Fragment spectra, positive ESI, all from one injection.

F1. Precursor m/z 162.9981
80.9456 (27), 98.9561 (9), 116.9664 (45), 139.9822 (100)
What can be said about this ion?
Reads as inorganic or metal-containing ion. Retention time: 14 s.

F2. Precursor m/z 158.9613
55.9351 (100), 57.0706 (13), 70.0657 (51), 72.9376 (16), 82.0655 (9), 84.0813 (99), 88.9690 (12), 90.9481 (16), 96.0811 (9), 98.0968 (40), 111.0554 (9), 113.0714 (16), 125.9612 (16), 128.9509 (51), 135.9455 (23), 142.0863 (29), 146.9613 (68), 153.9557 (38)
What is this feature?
Reads as iron adduct ion (FeC3H5NO3+). Retention time: 14 s.

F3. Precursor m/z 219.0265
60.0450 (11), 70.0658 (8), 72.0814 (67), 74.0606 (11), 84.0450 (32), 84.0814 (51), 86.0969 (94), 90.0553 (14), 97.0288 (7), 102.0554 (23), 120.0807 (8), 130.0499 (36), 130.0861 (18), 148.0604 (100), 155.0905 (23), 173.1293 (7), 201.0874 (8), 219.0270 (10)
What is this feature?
By mass alone: 130.0499 C5H8NO3+, 102.0554 C4H8NO2+, 97.0288 C5H5O2+, 90.0553 C3H8NO2+, 84.0450 C4H6NO+, 74.0606 C3H8NO+, 60.0450 C2H6NO+. Retention time: 16 s.

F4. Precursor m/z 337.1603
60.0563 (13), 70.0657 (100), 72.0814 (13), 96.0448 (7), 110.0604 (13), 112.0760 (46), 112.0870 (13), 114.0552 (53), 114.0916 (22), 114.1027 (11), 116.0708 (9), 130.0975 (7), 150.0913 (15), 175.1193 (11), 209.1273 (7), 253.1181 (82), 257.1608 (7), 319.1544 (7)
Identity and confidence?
C13H25N2O8+; most likely C13H24N2O8 as [M+H]+. No structure assigned. Retention time: 19 s.
Peak formulas, by exact mass: 70.0657 C4H8N+; 72.0814 C4H10N+; 96.0448 C5H6NO+; 110.0604 C6H8NO+; 112.0760 C6H10NO+; 114.0552 C5H8NO2+; 114.0916 C6H12NO+; 116.0708 C5H10NO2+; 150.0913 C9H12NO+ (C4H13NO7 lost); 253.1181 C12H17N2O4+ (CH8O4 lost)
Chance of each structure for C13H24N2O8 [M+H]+: CC(=O)NC(CCCNCC(=O)C(O)C(O)C(O)CO)C(=O)O (in silico): 0.17; something else: 0.83

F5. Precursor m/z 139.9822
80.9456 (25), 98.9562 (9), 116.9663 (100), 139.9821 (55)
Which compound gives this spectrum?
Reads as inorganic or metal-containing ion. Retention time: 13 s.

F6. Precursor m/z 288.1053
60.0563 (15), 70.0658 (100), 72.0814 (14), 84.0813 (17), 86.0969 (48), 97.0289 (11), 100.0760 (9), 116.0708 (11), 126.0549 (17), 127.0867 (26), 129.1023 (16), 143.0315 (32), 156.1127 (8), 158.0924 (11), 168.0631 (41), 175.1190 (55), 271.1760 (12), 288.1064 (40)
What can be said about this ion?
Ion formula probably C10H19NNaO7+. Retention time: 18 s.
Peak formulas, by exact mass: 70.0658 C4H8N+; 72.0814 C4H10N+; 84.0813 C5H10N+; 86.0969 C5H12N+; 97.0289 C5H5O2+ (C5H14NNaO5 lost); 100.0760 C5H10NO+ (C5H9NaO6 lost); 116.0708 C5H10NO2+ (C5H9NaO5 lost); 126.0549 C6H8NO2+ (C4H11NaO5 lost); 143.0315 C4H8NaO4+ (C6H11NO3 lost); 168.0631 C6H11NNaO3+ (C4H8O4 lost); 288.1064 precursor

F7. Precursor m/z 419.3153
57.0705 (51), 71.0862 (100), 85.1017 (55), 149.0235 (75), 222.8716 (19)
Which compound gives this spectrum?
C26H43O4+; most likely C26H42O4 as [M+H]+. No structure assigned. Likely class: Benzene and substituted derivatives. Retention time: 9 s.
Peak formulas, by exact mass: 57.0705 C4H9+; 71.0862 C5H11+; 85.1017 C6H13+; 149.0235 C8H5O3+
Chance of each structure for C26H42O4 [M+H]+: Diisononyl phthalate, CC(C)CCCCCCOC(=O)c1ccccc1C(=O)OCCCCCCC(C)C: 0.30; Bis(3,5,5-trimethylhexyl) phthalate, CC(CCOC(=O)c1ccccc1C(=O)OCCC(C)CC(C)(C)C)CC(C)(C)C: 0.08; Maxacalcitol, C=C1C(=CC=C2CCCC3(C)C2CCC3C(C)OCCC(C)(C)O)CC(O)CC1O: 0.06; bis(2,4-dimethylheptyl) benzene-1,2-dicarboxylate, CCCC(C)CC(C)COC(=O)c1ccccc1C(=O)OCC(C)CC(C)CCC: 0.04; CC(C)CCCCCCCOC(=O)c1ccccc1C(=O)OCCCCCC(C)C: 0.03; something else: 0.49

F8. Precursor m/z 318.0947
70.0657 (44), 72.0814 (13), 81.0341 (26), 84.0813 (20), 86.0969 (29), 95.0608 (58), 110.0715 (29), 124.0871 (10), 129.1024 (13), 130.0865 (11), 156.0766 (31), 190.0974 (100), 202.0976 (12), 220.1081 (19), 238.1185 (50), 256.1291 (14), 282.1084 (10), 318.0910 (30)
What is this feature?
Ion formula probably C14H17NNaO6+. This ion alone may not settle the call. Retention time: 18 s.
Peak formulas, by exact mass: 70.0657 C4H8N+; 72.0814 C4H10N+; 81.0341 C5H5O+; 84.0813 C5H10N+; 86.0969 C5H12N+; 130.0865 C6H12NO2+ (C8H5NaO4 lost); 202.0976 C11H15NaO2+•

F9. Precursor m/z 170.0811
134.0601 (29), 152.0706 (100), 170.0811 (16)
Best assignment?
Likely pyridoxine, Cc1ncc(CO)c(CO)c1O or a close isomer (C8H11NO3, [M+H]+). Likely class: Pyridines and derivatives. Retention time: 17 s.
Peak formulas, by exact mass: 134.0601 C8H8NO+ (2 H2O lost); 152.0706 C8H10NO2+ (H2O lost); 170.0811 precursor
Chance of each structure for C8H11NO3 [M+H]+: pyridoxine, Cc1ncc(CO)c(CO)c1O: 0.46; something else: 0.54

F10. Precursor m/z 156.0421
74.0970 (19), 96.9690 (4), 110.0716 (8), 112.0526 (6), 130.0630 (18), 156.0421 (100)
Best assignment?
Composition C8H7NNaO+; not identified further. This ion alone may not settle the call. Retention time: 17 s.

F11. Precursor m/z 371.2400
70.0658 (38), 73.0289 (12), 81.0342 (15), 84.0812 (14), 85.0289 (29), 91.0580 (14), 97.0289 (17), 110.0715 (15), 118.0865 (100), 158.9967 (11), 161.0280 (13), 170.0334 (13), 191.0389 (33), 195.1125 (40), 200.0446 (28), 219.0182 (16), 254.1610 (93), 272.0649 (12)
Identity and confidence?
By mass alone: 118.0865 C5H12NO2+, 110.0715 C5H8N3+, 97.0289 C5H5O2+, 85.0289 C4H5O2+, 84.0812 C5H10N+, 81.0342 C5H5O+, 73.0289 C3H5O2+, 70.0658 C4H8N+. Tentative formulas, best first: C16H31N6O4+ 0.17. Retention time: 18 s.

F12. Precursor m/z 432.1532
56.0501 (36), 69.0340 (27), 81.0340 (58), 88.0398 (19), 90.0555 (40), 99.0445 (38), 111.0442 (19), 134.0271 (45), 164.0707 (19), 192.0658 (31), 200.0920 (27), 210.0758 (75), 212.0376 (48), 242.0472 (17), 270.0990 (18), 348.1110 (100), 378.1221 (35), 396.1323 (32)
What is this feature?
Losses from the precursor: 2 H2O to 396.1323, 3 H2O to 378.1221. By mass alone: 111.0442 C6H7O2+, 99.0445 C5H7O2+, 90.0555 C3H8NO2+, 88.0398 C3H6NO2+, 81.0340 C5H5O+, 69.0340 C4H5O+, 56.0501 C3H6N+. Tentative formulas, best first: C15H30NO11S+ 0.39. Retention time: 20 s.

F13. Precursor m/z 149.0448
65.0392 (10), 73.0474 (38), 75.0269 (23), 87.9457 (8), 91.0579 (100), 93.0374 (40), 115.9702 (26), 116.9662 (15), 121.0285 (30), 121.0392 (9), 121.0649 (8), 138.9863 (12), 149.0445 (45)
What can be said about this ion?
Unknown. Retention time: 3 s.

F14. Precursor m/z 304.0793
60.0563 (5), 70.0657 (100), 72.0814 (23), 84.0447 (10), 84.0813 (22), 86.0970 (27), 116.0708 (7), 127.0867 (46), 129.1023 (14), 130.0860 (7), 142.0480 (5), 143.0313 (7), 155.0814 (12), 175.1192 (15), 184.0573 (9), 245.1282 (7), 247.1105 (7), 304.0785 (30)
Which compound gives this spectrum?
By mass alone: 155.0814 C7H11N2O2+, 129.1023 C6H13N2O+, 127.0867 C6H11N2O+, 116.0708 C5H10NO2+, 86.0970 C5H12N+, 84.0813 C5H10N+, 84.0447 C4H6NO+, 72.0814 C4H10N+, 70.0657 C4H8N+. Retention time: 16 s.

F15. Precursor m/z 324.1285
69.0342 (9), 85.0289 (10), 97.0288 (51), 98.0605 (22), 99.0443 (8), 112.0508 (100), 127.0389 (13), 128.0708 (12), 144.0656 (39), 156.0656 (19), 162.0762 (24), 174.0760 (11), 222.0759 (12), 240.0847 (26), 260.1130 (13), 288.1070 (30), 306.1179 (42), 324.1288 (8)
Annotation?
C12H22NO9+; most likely C12H21NO9 as [M+H]+. No structure assigned. Retention time: 19 s.
Peak formulas, by exact mass: 69.0342 C4H5O+; 85.0289 C4H5O2+; 97.0288 C5H5O2+; 98.0605 C5H8NO+; 99.0443 C5H7O2+; 127.0389 C6H7O3+ (C6H15NO6 lost); 128.0708 C6H10NO2+ (C6H12O7 lost); 144.0656 C6H10NO3+ (C6H12O6 lost); 156.0656 C7H10NO3+ (C5H12O6 lost); 162.0762 C6H12NO4+ (C6H10O5 lost); 174.0760 C7H12NO4+ (C5H10O5 lost); 222.0759 C11H12NO4+ (CH10O5 lost); 260.1130 C11H18NO6+ (CH2O2 + H2O lost); 324.1288 precursor
Chance of each structure for C12H21NO9 [M+H]+: O=C(O)CCCC(NCC1(O)OC(CO)C(O)C1O)C(=O)O (in silico): 0.14; O=C(O)CCCC(NCC(=O)C(O)C(O)C(O)CO)C(=O)O (in silico): 0.04; something else: 0.82

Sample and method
The study covers: Botrytis cinerea, Bacillus subtilis
Instrument: Q Exactive HF
Preparation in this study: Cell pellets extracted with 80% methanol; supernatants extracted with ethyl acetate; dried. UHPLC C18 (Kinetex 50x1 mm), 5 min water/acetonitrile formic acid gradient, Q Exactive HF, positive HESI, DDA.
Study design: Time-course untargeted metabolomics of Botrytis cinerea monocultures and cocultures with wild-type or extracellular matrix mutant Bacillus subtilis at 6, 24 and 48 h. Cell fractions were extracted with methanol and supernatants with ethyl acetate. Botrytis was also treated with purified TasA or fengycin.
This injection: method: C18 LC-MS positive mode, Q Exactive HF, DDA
Dataset: Botrytis-Bacillus - Interaction
Tags: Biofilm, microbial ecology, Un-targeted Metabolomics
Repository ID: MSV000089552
